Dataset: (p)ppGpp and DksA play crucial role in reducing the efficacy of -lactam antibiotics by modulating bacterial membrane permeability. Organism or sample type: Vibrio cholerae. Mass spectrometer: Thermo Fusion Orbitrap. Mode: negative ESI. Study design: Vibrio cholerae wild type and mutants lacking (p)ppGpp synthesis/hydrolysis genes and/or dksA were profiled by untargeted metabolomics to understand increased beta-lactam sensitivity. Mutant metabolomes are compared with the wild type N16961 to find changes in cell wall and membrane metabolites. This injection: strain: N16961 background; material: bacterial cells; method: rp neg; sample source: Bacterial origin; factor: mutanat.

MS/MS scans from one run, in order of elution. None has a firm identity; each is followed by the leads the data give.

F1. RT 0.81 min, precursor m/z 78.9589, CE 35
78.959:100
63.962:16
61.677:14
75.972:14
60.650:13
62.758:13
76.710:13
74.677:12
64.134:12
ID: Best ion formula, uncertain: O3P-. May be an in-source fragment. Some main peaks are unassigned, so the spectrum may be mixed.

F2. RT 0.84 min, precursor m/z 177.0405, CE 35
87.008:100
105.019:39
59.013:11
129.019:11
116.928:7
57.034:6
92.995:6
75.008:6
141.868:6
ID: Tentatively 2-keto-3-deoxy-d-gluconic acid, O=C(O)C(=O)CC(O)C(O)CO (C6H10O6, [M-H]-).
Annotated peaks: 57.034 C3H5O-; 59.013 C2H3O2-; 75.008 C2H3O3-; 87.008 C3H3O3- (C3H6O3 lost); 105.019 C3H5O4- (C3H4O2 lost); 129.019 C5H5O4- (CH4O2 lost)
Chance of each structure for C6H10O6 [M-H]-: 2-keto-3-deoxy-d-gluconic acid, O=C(O)C(=O)CC(O)C(O)CO: 0.62; 2,4-dihydroxy-5-(hydroxymethyl)oxolane-2-carboxylic acid, O=C(O)C1(O)CC(O)C(CO)O1: 0.04; something else: 0.34

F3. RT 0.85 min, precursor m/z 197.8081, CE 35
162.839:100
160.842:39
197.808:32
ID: Reads as inorganic or metal-containing ion.

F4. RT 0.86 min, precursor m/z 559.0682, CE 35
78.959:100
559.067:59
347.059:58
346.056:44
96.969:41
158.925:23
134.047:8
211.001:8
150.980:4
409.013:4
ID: [M-H]- of C15H23N5O14P2; a weak lead is Adenosine 5'-diphosphoribose, Nc1ncnc2c1ncn2C1OC(COP(=O)(O)OP(=O)(O)OCC2OC(O)C(O)C2O)C(O)C1O or something close to it. Class: Purine nucleotides. What was isolated is the M+1 isotope of that ion.

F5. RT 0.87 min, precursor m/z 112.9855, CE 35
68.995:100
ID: Tentatively Trifluoroacetic acid, O=C(O)C(F)(F)F (C2HF3O2, [M-H]-). This scan alone may not settle the call.
Annotated peaks: 68.995 CF3- (CO2 lost)
Chance of each structure for C2HF3O2 [M-H]-: Trifluoroacetic acid, O=C(O)C(F)(F)F: 0.64; 2,2-difluoro-2-hydroxyacetyl fluoride, O=C(F)C(O)(F)F: 0.06; 3,3,4-trifluorodioxetane, FC1OOC1(F)F: 0.03; something else: 0.27

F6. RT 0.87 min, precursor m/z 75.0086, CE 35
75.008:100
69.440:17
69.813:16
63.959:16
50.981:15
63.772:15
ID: Best ion formula, uncertain: C2H3O3-. May be an in-source fragment.

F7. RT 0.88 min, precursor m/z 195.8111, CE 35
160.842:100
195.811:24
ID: Reads as inorganic or metal-containing ion.

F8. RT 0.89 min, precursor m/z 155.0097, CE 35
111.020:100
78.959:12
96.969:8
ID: Tentatively Orotic acid, O=C(O)c1cc(O)nc(O)n1 (C5H4N2O4, [M-H]-).
Annotated peaks: 111.020 C4H3N2O2- (CO2 lost)
Chance of each structure for C5H4N2O4 [M-H]-: Orotic acid, O=C(O)c1cc(O)nc(O)n1: 0.51; something else: 0.49

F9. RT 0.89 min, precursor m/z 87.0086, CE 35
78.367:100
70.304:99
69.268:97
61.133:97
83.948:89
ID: Best ion formula, uncertain: C3H3O3-. Another ion of the same compound would help confirm this. Some main peaks are unassigned, so the spectrum may be mixed.

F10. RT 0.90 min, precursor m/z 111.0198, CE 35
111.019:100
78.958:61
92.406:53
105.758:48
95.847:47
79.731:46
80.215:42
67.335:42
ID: Composition C4H3N2O2-; not identified further. May be an in-source fragment. Some main peaks are unassigned, so the spectrum may be mixed.

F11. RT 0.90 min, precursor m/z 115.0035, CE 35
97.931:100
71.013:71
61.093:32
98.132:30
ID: Composition C4H3O4-; not identified further. This scan alone may not settle the call. Some main peaks are unassigned, so the spectrum may be mixed.

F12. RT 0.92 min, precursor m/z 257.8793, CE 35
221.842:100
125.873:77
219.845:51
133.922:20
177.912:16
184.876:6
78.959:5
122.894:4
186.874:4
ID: Reads as inorganic or metal-containing ion.

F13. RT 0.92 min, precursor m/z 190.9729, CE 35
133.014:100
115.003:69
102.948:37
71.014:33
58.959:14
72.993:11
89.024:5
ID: Composition C3H5NaO6P-; not identified further. Another ion of the same compound would help confirm this. Some main peaks are unassigned, so the spectrum may be mixed.

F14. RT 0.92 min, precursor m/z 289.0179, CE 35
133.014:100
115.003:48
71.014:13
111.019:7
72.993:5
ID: Best ion formula, uncertain: C10H9O10-.
Annotated peaks: 71.014 C3H3O2-; 72.993 C2HO3-; 115.003 C4H3O4-; 133.014 C4H5O5-
Chance of each structure for C10H10O10 [M-H]-: O=CCC1(O)CC(=O)OC(C(=O)O)CC(=O)OOC1=O: 0.10; 1,4,7,10,13-pentaoxacyclopentadecane-2,5,8,11,14-pentone, O=C1COC(=O)COC(=O)COC(=O)COC(=O)CO1: 0.04; something else: 0.86

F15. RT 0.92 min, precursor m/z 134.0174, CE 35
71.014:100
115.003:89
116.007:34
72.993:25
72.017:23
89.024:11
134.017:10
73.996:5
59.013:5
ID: Likely Malic acid, O=C(O)CC(O)C(=O)O (C4H6O5, [M-H]-). What was isolated is the M+1 isotope of that ion.
